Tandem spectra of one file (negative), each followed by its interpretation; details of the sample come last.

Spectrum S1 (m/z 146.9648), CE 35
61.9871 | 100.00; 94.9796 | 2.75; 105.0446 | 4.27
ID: Likely inorganic or metal-containing ion. This scan alone may not settle the call. Estimated probability 0.77. RT = 506 s

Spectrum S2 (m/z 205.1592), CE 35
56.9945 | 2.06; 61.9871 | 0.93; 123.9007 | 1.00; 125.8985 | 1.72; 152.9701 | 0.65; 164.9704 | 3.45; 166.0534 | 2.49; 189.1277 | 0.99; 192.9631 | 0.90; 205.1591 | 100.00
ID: Ion formula probably C14H21O-. This scan alone may not settle the call. RT = 511 s

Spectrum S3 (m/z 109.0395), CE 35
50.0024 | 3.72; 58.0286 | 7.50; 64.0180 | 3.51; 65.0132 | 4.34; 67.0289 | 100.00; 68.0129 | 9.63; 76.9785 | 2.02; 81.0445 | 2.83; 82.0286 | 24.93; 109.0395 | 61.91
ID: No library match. No formula scored well. Mass differences fit HCN to 82.0286, C2H2O to 67.0289. RT = 512 s

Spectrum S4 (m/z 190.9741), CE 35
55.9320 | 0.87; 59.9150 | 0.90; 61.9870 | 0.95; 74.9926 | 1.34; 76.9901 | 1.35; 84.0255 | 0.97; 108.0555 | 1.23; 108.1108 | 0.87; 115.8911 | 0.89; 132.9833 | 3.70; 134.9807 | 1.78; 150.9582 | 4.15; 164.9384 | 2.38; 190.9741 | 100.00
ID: Likely inorganic or metal-containing ion. Estimated probability 0.80. RT = 513 s

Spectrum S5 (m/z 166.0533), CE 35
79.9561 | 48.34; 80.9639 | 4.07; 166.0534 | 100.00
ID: Likely inorganic or metal-containing ion. This scan alone may not settle the call. Estimated probability 0.78. RT = 514 s

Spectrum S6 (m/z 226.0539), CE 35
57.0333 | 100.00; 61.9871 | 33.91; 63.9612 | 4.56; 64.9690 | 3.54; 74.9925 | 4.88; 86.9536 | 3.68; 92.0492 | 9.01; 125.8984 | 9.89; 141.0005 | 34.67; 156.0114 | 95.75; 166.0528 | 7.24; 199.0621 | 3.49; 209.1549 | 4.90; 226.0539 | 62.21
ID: Ion formula probably C10H12NO3S-. The call may need more than this one scan. RT = 515 s

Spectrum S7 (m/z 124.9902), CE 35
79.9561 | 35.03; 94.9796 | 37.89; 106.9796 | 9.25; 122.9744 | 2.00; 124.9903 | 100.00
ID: Likely inorganic or metal-containing ion. Estimated probability 0.80. RT = 516 s

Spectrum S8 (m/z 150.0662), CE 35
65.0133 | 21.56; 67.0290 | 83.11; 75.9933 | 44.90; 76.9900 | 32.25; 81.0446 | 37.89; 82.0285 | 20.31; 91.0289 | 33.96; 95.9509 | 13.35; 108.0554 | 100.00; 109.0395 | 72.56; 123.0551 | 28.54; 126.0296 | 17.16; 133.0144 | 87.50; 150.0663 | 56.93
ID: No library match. No formula scored well. Mass differences fit HCN to 123.0551, C2H2O to 108.0554. RT = 516 s

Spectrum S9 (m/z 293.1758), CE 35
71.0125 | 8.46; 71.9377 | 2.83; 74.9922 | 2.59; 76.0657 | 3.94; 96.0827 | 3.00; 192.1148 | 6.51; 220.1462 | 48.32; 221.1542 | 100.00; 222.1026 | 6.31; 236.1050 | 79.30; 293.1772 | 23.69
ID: Composition C17H25O4-; not identified further. This scan alone may not settle the call. RT = 517 s

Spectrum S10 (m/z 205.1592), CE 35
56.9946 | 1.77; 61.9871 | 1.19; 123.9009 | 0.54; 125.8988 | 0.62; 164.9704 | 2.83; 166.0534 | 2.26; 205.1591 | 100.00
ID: Ion formula probably C14H21O-. This scan alone may not settle the call. RT = 523 s

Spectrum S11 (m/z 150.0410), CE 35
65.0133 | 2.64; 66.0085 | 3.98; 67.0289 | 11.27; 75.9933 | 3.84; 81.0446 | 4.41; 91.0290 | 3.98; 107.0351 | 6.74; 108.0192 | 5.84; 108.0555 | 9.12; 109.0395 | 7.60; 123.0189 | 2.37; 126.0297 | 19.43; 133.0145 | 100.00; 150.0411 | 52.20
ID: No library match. No formula scored well. Mass differences fit NH3 to 133.0145. Small ions: 107.0351 C3H7O4-. RT = 524 s

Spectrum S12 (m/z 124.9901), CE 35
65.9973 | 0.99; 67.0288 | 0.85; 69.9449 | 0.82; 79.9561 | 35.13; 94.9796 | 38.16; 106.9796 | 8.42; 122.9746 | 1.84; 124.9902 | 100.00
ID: Likely inorganic or metal-containing ion. Estimated probability 0.80. RT = 527 s

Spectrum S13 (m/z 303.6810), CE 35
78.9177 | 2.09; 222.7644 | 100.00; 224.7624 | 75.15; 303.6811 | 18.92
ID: Likely inorganic or metal-containing ion. Estimated probability 0.80. RT = 528 s

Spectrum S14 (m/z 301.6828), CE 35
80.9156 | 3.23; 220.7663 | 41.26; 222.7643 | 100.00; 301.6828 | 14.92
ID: Likely inorganic or metal-containing ion. Estimated probability 0.80. RT = 528 s

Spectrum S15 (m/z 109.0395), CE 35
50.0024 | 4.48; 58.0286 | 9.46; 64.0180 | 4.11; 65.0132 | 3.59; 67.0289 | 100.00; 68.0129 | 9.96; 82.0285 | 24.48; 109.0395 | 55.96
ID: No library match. No formula scored well. Mass differences fit HCN to 82.0285, C2H2O to 67.0289. RT = 533 s

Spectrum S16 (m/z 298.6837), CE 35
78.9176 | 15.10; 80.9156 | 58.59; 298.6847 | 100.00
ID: Likely inorganic or metal-containing ion. Estimated probability 0.80. RT = 536 s

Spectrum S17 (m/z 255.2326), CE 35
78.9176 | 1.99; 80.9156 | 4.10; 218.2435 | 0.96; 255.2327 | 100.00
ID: Ion formula probably C16H31O2-. RT = 537 s

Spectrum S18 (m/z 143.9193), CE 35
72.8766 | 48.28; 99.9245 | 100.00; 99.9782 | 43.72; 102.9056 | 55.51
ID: Likely inorganic or metal-containing ion. Estimated probability 0.65. RT = 538 s

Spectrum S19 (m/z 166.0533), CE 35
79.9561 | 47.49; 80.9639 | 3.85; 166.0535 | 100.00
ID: Likely inorganic or metal-containing ion. Estimated probability 0.80. RT = 538 s

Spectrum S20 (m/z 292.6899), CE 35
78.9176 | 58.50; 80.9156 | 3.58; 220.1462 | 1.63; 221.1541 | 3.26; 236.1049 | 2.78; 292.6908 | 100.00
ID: Likely inorganic or metal-containing ion. Estimated probability 0.80. RT = 544 s

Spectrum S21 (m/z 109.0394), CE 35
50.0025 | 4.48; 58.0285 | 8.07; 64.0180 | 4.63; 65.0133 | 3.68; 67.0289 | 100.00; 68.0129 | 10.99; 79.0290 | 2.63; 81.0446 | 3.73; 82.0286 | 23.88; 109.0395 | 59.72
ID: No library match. No formula scored well. Mass differences fit HCN to 82.0286, C2H2O to 67.0289. RT = 544 s

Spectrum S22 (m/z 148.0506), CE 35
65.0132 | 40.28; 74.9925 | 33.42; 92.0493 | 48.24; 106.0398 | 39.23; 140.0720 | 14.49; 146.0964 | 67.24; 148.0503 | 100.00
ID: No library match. No formula scored well. Mass differences fit C2H2O to 106.0398. RT = 545 s

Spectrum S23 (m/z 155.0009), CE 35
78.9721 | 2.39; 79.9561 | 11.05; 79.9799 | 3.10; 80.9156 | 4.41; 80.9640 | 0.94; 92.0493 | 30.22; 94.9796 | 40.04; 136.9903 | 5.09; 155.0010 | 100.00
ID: Likely inorganic or metal-containing ion. Estimated probability 0.80. RT = 547 s

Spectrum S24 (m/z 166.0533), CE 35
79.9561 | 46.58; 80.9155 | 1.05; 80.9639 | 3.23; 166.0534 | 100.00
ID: Likely inorganic or metal-containing ion. This scan alone may not settle the call. Estimated probability 0.78. RT = 549 s

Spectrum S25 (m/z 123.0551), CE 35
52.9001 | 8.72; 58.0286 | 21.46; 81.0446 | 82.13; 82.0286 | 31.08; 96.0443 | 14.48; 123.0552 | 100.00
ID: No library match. No formula scored well. Mass differences fit HCN to 96.0443, C2H2O to 81.0446. RT = 550 s

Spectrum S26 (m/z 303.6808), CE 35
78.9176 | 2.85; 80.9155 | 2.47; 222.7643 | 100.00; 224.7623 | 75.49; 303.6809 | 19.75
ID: Likely inorganic or metal-containing ion. Estimated probability 0.80. RT = 551 s

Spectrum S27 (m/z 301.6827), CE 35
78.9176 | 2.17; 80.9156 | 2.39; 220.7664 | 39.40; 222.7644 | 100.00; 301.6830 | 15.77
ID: Likely inorganic or metal-containing ion. Estimated probability 0.80. RT = 552 s

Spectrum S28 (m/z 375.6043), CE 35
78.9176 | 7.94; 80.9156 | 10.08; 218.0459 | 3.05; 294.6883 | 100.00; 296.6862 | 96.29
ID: Likely inorganic or metal-containing ion. Estimated probability 0.80. RT = 553 s

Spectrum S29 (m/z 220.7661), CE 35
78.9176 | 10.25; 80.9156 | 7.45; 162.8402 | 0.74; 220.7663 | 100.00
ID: Likely inorganic or metal-containing ion. Estimated probability 0.80. RT = 554 s

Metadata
Instrument: Q Exactive
Preparation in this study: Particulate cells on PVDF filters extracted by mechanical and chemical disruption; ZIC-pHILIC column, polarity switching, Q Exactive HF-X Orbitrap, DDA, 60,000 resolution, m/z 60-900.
Setting: Puget Sound seawater, 8 m depth, summer
Treatment: 13C7,15N-labelled homarine
Time: 48 hours
Dose: 90 nM
Method: HILIC negative mode DDA
Material: marine particulate matter on filter
Latitude and longitude as deposited: 48.15 N, 123.01 W
Study: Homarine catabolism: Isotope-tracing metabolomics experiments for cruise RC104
